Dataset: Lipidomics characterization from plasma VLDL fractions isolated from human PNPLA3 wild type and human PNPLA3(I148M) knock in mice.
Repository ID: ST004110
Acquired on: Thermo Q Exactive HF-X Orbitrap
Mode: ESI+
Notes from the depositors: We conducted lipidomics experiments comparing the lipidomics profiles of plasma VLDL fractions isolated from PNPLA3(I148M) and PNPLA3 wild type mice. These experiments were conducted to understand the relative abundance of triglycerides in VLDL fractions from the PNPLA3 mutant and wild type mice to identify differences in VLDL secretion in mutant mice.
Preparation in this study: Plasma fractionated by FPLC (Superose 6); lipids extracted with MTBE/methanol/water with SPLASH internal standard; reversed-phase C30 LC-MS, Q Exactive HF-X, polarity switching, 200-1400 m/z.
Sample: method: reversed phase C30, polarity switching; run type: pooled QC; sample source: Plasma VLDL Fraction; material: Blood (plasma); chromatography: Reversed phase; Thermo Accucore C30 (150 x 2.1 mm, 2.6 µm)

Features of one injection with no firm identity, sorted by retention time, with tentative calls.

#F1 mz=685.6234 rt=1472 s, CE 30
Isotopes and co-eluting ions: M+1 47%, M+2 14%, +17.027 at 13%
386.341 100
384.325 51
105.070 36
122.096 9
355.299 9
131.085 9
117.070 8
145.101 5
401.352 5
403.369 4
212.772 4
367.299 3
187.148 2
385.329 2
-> Best ion formula, uncertain: C44H81N2O3+.

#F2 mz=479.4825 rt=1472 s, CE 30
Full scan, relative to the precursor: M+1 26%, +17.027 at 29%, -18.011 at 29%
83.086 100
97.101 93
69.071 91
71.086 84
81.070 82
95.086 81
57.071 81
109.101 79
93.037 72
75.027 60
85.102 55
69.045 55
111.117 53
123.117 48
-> Best ion formula, uncertain: C32H63O2+. Estimated probability 0.65.
Fragment ions: 57.071: C4H9+; 69.071: C5H9+; 71.086: C5H11+; 81.070: C6H9+; 83.086: C6H11+; 85.102: C6H13+; 95.086: C7H11+; 97.101: C7H13+; 109.101: C8H13+; 111.117: C8H15+; 123.117: C9H15+

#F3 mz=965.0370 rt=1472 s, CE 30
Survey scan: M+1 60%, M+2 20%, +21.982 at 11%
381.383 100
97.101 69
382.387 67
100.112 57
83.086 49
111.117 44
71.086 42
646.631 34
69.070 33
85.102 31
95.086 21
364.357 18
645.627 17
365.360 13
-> Small ions: 111.117 C8H15+, 100.112 C6H14N+, 97.101 C7H13+, 95.086 C7H11+, 85.102 C6H13+, 83.086 C6H11+, 71.086 C5H11+, 69.070 C5H9+.

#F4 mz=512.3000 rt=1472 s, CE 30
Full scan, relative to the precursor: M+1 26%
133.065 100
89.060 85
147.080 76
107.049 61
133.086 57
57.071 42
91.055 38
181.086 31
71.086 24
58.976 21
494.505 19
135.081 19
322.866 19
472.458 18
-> Formula candidates: C30H42NO6+ 0.74. If C30H42NO6+: peaks explained: 181.086 C10H13O3+, 147.080 C10H11O+, 135.081 C9H11O+, 133.065 C9H9O+, 107.049 C7H7O+, 91.055 C7H7+, 71.086 C5H11+, 57.071 C4H9+.

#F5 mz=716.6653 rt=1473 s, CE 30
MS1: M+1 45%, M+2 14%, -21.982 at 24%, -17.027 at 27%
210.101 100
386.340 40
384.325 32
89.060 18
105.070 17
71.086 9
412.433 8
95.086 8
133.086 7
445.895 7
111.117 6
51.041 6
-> Small ions: 133.086 C6H13O3+, 111.117 C8H15+, 105.070 C8H9+, 95.086 C7H11+, 89.060 C4H9O2+, 71.086 C5H11+.

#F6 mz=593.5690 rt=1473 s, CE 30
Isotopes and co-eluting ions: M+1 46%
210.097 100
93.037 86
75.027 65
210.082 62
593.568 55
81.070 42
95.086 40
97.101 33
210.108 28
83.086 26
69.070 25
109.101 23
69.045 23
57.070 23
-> Small ions: 109.101 C8H13+, 97.101 C7H13+, 95.086 C7H11+, 83.086 C6H11+, 81.070 C6H9+, 69.070 C5H9+, 57.070 C4H9+.

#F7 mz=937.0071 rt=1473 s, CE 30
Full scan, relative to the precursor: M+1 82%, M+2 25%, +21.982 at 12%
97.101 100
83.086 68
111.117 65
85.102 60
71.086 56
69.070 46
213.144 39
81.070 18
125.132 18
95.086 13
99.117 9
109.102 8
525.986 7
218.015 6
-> Small ions: 125.132 C9H17+, 111.117 C8H15+, 109.102 C8H13+, 99.117 C7H15+, 97.101 C7H13+, 95.086 C7H11+, 85.102 C6H13+, 83.086 C6H11+, 81.070 C6H9+, 71.086 C5H11+, 69.070 C5H9+.

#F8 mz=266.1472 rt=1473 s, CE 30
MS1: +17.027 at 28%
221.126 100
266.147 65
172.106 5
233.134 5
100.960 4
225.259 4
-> Best ion formula, uncertain: C11H21N3NaO3+. Estimated probability 0.50.
Fragment ions: 172.106: C5H15N3NaO2+ loss of C6H6O; 221.126: C10H18N2NaO2+ loss of CH3NO; 266.147: C11H21N3NaO3+ precursor

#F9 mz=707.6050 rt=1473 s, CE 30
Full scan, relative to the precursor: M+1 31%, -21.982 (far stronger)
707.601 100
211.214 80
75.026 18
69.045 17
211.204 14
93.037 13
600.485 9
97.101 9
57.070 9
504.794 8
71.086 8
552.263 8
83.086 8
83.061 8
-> Small ions: 97.101 C7H13+, 83.086 C6H11+, 83.061 C4H7N2+, 71.086 C5H11+, 69.045 C3H5N2+.

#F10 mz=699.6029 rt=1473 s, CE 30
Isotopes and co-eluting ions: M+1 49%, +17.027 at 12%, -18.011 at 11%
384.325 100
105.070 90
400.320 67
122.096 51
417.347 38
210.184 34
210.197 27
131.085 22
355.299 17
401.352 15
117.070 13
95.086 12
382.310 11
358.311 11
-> Small ions: 131.085 C10H11+, 122.096 C8H12N+, 117.070 C9H9+, 105.070 C8H9+, 95.086 C7H11+.

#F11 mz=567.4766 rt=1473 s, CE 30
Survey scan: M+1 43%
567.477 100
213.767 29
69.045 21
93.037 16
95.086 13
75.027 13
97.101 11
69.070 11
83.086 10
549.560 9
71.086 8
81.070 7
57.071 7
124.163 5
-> Small ions: 97.101 C7H13+, 95.086 C7H11+, 83.086 C6H11+, 81.070 C6H9+, 71.086 C5H11+, 69.070 C5H9+, 69.045 C3H5N2+.

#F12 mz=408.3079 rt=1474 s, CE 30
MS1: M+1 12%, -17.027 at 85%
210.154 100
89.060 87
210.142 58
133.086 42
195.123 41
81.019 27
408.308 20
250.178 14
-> Small ions: 133.086 C6H13O3+, 89.060 C4H9O2+.

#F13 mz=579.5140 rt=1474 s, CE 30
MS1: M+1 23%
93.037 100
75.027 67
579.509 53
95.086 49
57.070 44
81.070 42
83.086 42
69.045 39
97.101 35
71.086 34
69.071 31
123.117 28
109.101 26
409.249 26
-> Small ions: 123.117 C9H15+, 109.101 C8H13+, 97.101 C7H13+, 95.086 C7H11+, 83.086 C6H11+, 81.070 C6H9+, 71.086 C5H11+, 69.045 C3H5N2+.

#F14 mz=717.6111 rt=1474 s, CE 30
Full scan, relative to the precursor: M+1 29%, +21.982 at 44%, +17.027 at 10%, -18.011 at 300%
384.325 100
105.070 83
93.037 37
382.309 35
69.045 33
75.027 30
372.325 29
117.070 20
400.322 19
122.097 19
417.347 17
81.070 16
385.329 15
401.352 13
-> Small ions: 122.097 C8H12N+, 117.070 C9H9+, 105.070 C8H9+, 81.070 C6H9+, 69.045 C3H5N2+.

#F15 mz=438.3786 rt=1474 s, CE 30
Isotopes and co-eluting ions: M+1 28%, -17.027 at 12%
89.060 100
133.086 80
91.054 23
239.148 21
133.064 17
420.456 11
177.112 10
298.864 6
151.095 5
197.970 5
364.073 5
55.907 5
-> Likely formula C23H48O6 ([M+NH4]+, ion C23H52NO6+). Class: Organooxygen compounds. Estimated probability 0.86.
Chance of each structure for C23H48O6 [M+NH4]+: 2-[2-[2-[2-(2-tridecoxyethoxy)ethoxy]ethoxy]ethoxy]ethanol, CCCCCCCCCCCCCOCCOCCOCCOCCOCCO (13%); CCCCCCCCCCCC(C)OCCOCCOCCOCCOCCO (in silico) (8%); CCCCCCCC(CCCCC)OCCOCCOCCOCCOCCO (3%); none of these (76%)
Fragment ions: 91.054: C7H7+; 133.064: C9H9O+; 239.148: C10H23O6+

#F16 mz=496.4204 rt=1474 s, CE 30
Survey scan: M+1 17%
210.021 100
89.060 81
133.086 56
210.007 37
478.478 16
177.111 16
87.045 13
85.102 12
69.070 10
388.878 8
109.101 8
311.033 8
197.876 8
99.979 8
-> Best ion formula, uncertain: C26H58NO7+. The call may need more than this one scan.

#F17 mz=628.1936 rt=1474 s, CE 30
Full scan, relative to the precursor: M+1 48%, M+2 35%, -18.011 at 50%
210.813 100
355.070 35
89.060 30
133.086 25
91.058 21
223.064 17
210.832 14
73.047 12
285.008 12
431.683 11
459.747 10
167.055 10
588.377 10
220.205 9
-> Small ions: 133.086 C6H13O3+, 89.060 C4H9O2+.

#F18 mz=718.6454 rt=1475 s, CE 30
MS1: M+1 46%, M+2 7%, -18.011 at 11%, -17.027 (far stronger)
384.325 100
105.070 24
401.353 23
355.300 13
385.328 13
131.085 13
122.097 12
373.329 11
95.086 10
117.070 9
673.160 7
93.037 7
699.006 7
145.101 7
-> Formula candidates: C44H84N3O4+ 0.38. Small ions: 145.101 C11H13+, 131.085 C10H11+, 122.097 C8H12N+, 117.070 C9H9+, 105.070 C8H9+, 95.086 C7H11+.

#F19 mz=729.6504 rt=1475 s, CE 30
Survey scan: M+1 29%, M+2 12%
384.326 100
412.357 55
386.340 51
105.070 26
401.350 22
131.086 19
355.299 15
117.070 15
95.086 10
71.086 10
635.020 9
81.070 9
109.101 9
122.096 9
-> Formula candidates: C46H85N2O4+ 0.27. Small ions: 131.086 C10H11+, 122.096 C8H12N+, 117.070 C9H9+, 109.101 C8H13+, 105.070 C8H9+, 95.086 C7H11+, 81.070 C6H9+, 71.086 C5H11+.

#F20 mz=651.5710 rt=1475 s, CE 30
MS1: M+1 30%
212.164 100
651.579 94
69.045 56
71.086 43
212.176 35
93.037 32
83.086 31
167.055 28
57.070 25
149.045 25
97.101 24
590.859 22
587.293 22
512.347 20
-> Small ions: 149.045 C5H9O5+, 97.101 C7H13+, 83.086 C6H11+, 71.086 C5H11+, 69.045 C3H5N2+.

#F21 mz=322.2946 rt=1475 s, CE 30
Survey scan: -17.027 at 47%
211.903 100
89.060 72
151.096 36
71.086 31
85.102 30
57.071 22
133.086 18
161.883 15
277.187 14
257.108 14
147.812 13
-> Ion formula C17H40NO4+; adduct and structure open. Class: Organooxygen compounds. Estimated probability 1.00.
Fragment ions: 57.071: C4H9+; 71.086: C5H11+; 85.102: C6H13+; 151.096: C6H15O4+

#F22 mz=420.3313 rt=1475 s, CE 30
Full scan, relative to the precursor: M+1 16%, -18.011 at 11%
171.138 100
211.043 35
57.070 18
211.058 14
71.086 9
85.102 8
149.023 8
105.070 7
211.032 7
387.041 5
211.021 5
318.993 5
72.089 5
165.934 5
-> Likely Triethylene glycol bis(2-ethylhexanoate), CCCCC(CC)C(=O)OCCOCCOCCOC(=O)C(CC)CCCC or a close isomer (C22H42O6, [M+NH4]+). Estimated probability 0.73.
Chance of each structure for C22H42O6 [M+NH4]+: Triethylene glycol bis(2-ethylhexanoate), CCCCC(CC)C(=O)OCCOCCOCCOC(=O)C(CC)CCCC (25%); 2-[2-(2-octanoyloxyethoxy)ethoxy]ethyl octanoate, CCCCCCCC(=O)OCCOCCOCCOC(=O)CCCCCCC (3%); CCCC(CCC)C(=O)OCCOCCOCCOC(=O)C(CCC)CCC (in silico) (3%); none of these (69%)
Fragment ions: 57.070: C4H9+; 71.086: C5H11+; 85.102: C6H13+; 105.070: C8H9+; 171.138: C10H19O2+

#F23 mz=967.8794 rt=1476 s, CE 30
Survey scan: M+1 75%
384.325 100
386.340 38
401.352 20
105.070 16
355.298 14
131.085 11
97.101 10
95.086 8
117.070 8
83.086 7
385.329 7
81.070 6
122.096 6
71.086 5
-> Small ions: 131.085 C10H11+, 122.096 C8H12N+, 117.070 C9H9+, 105.070 C8H9+, 97.101 C7H13+, 95.086 C7H11+, 83.086 C6H11+, 81.070 C6H9+, 71.086 C5H11+.

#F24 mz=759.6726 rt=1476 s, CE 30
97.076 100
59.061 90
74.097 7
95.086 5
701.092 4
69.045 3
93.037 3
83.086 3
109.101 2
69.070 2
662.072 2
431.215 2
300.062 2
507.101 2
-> Small ions: 97.076 C5H9N2+, 74.097 C4H12N+. The spectrum may be mixed.

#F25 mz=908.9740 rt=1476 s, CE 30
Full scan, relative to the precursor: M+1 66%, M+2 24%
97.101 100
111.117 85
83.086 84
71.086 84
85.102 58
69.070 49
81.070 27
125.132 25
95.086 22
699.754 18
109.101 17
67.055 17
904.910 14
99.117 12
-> Small ions: 125.132 C9H17+, 111.117 C8H15+, 99.117 C7H15+, 97.101 C7H13+, 95.086 C7H11+, 85.102 C6H13+, 83.086 C6H11+, 81.070 C6H9+, 71.086 C5H11+, 69.070 C5H9+, 67.055 C5H7+.

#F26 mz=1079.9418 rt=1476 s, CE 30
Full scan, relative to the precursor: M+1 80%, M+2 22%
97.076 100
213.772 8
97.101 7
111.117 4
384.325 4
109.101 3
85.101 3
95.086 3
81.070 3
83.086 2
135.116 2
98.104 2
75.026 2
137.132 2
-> Small ions: 97.101 C7H13+, 97.076 C5H9N2+.

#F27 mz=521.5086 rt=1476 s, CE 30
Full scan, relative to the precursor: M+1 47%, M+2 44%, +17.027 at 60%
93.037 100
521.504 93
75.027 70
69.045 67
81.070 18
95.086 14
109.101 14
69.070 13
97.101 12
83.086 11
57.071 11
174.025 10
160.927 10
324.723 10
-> Small ions: 109.101 C8H13+, 97.101 C7H13+, 95.086 C7H11+, 83.086 C6H11+, 81.070 C6H9+, 69.070 C5H9+, 69.045 C3H5N2+.

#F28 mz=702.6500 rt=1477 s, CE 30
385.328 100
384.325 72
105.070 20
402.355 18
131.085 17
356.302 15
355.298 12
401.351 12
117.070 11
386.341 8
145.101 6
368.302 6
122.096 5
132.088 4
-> Small ions: 131.085 C10H11+, 122.096 C8H12N+, 117.070 C9H9+, 105.070 C8H9+. The spectrum may be mixed.

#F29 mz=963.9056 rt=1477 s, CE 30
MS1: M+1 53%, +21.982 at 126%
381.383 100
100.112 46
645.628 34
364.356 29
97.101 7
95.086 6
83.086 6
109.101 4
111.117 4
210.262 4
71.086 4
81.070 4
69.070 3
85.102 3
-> Small ions: 100.112 C6H14N+, 97.101 C7H13+, 95.086 C7H11+, 83.086 C6H11+.
